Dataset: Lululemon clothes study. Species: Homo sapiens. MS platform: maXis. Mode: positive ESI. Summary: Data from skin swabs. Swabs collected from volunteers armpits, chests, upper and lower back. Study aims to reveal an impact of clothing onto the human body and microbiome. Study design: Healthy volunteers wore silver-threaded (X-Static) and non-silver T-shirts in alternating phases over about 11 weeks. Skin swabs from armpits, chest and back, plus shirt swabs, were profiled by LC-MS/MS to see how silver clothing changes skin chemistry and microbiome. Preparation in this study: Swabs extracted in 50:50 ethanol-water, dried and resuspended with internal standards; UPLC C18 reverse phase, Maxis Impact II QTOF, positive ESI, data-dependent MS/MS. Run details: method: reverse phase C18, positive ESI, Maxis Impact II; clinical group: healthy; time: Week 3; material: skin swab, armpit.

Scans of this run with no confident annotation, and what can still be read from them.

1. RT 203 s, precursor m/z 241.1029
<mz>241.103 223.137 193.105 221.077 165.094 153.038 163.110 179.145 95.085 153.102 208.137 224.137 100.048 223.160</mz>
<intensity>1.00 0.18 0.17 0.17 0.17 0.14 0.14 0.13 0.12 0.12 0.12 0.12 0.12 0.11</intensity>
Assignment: No annotation.

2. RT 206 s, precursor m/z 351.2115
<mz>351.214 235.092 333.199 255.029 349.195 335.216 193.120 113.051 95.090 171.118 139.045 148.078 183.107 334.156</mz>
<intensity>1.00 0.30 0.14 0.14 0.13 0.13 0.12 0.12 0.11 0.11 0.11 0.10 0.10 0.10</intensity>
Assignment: Mass differences fit H2O to 333.199.

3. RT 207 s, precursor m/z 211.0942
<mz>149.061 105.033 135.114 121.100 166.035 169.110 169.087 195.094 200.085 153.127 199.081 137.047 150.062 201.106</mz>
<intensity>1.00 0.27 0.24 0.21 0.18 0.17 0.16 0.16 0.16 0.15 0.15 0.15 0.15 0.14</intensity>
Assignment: Tentative composition C11H15O4+. A better scan would help confirm this.

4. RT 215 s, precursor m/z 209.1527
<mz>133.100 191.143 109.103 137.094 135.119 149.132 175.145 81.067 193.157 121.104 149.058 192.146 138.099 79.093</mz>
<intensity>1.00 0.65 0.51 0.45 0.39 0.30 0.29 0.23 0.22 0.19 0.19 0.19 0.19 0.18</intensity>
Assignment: Ion formula C13H21O2+; adduct and structure open.

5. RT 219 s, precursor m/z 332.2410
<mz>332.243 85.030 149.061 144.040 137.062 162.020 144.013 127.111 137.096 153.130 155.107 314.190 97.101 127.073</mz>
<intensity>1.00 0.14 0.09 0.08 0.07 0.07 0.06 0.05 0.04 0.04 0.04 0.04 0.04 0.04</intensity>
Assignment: Tentative composition C17H34NO5+. A better scan would help confirm this.

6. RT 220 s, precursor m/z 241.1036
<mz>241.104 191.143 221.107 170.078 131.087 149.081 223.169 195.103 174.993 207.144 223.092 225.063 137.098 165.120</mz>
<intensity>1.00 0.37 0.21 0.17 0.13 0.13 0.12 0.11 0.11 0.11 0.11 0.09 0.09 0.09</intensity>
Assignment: Mass differences fit H2O to 223.092.

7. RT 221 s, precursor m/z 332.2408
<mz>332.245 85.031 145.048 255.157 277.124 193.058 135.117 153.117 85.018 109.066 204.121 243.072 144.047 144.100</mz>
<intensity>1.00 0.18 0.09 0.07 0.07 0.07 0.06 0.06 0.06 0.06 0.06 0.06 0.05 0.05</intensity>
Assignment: Tentative composition C17H34NO5+. A better scan would help confirm this.

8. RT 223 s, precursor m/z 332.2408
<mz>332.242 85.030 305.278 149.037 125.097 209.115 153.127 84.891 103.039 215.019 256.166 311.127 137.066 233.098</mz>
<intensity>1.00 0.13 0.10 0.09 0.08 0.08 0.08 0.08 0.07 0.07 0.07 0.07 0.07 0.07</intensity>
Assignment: Tentative composition C17H34NO5+. A better scan would help confirm this.

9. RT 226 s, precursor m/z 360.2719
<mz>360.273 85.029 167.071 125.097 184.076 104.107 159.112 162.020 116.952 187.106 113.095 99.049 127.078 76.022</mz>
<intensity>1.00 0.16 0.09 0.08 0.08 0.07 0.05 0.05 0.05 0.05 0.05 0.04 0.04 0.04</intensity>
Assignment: Low-mass fragments fit 104.107 C5H14NO+, 85.029 C4H5O2+. Ranked ion formulas (unconfirmed): C19H38NO5+ (score 0.15, explains 51%).

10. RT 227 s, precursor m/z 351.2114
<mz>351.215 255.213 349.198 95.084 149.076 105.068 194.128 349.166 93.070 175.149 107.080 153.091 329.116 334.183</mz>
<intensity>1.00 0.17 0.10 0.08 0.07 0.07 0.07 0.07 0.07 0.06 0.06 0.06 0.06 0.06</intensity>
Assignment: Mass differences fit NH3 to 334.183. Ranked ion formulas (unconfirmed): C19H31N2O2S+ (score 0.26, explains 72%).

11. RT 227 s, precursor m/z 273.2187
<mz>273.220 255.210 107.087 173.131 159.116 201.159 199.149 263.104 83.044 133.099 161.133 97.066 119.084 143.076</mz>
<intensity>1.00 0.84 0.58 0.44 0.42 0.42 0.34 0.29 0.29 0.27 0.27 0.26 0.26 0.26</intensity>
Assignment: Ion formula C19H29O+; adduct and structure open. A better scan would help confirm this. Some main peaks are unassigned, so the spectrum may be mixed.

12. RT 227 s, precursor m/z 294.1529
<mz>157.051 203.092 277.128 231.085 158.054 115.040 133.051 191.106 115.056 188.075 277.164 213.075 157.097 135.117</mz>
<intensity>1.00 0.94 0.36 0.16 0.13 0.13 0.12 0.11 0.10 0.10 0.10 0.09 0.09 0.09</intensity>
<label>"C7H9O4+" "C9H15O5+ (C3H9NO2 lost)" "C12H21O7+ (NH3 lost)" "C10H15O6+ (C2H9NO lost)" "" "C5H7O3+" "C5H9O4+" "" "" "" "" "C10H13O5+ (C2H11NO2 lost)" "" "C10H15+"</label>
Assignment: Tentatively Triethyl citrate, CCOC(=O)CC(O)(CC(=O)OCC)C(=O)OCC (C12H20O7, [M+NH4]+). Class: Carboxylic acids and derivatives. Confidence 0.58.
Structure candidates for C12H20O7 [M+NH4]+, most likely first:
  Triethyl citrate, CCOC(=O)CC(O)(CC(=O)OCC)C(=O)OCC (58%)
  none of these (42%)

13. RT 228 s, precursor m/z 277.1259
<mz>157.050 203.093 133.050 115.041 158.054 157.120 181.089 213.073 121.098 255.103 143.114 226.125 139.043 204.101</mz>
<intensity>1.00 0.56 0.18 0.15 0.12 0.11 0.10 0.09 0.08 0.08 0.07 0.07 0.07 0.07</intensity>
<label>"C7H9O4+" "C9H15O5+ (C3H6O2 lost)" "C5H9O4+" "C5H7O3+" "" "" "" "" "" "" "" "" "" ""</label>
Assignment: Tentatively Triethyl citrate, CCOC(=O)CC(O)(CC(=O)OCC)C(=O)OCC (C12H20O7, [M+H]+). Class: Carboxylic acids and derivatives. Confidence 0.58.
Structure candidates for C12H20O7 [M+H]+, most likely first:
  Triethyl citrate, CCOC(=O)CC(O)(CC(=O)OCC)C(=O)OCC (58%)
  none of these (42%)

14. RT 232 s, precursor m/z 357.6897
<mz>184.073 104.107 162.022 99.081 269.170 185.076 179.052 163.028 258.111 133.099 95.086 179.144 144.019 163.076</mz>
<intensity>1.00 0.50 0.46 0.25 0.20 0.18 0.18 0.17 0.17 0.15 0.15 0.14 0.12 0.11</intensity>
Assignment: Low-mass fragments fit 104.107 C5H14NO+, 95.086 C7H11+.

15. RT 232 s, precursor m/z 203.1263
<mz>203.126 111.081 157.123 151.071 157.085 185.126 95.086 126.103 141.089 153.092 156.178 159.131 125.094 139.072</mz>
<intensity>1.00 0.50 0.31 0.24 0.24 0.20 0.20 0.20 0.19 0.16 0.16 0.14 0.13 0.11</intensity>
<label>"precursor" "C7H11O+ (C3H8O3 lost)" "C9H17O2+ (CH2O2 lost)" "" "C8H13O3+ (C2H6O lost)" "" "C7H11+" "" "" "C9H13O2+ (CH6O2 lost)" "" "" "" ""</label>
Assignment: Ion formula C10H19O4+; adduct and structure open. A better scan would help confirm this. Confidence 0.94.
Structure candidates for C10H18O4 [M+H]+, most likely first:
  4-(2,2-dimethoxyethyl)-5,5-dimethyloxolan-2-one, COC(CC1CC(=O)OC1(C)C)OC (9%)
  5-butyl-5-ethoxy-4-hydroxyoxolan-2-one, CCCCC1(OCC)OC(=O)CC1O (4%)
  none of these (87%)
